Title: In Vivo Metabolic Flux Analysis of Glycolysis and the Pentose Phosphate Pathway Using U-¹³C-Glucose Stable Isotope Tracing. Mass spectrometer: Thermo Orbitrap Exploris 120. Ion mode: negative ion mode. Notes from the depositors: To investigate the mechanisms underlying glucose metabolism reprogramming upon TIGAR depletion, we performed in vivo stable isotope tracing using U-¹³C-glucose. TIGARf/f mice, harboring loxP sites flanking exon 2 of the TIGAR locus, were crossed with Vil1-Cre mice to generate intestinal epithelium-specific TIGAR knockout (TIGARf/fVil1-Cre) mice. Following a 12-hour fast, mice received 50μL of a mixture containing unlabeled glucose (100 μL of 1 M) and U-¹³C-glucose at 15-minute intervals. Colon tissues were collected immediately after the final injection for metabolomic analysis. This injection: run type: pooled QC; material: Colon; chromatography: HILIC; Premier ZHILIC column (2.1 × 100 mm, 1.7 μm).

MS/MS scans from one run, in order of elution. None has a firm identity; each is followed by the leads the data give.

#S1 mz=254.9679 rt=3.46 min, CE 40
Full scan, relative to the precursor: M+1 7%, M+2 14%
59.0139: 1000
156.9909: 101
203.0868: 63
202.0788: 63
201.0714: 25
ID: Probably not a sample metabolite as such: salt cluster ion, C4H9O8PK-.

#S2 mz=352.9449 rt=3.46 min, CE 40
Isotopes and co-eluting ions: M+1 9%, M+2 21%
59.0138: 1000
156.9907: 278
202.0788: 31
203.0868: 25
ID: Probably not a sample metabolite as such: salt cluster ion, C6H12O10PK2-.

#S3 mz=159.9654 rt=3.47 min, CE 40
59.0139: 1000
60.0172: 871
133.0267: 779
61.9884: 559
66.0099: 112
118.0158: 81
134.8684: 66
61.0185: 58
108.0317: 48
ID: Probably not a sample metabolite as such: salt cluster ion, C2H3NO5K-. The spectrum may be mixed.
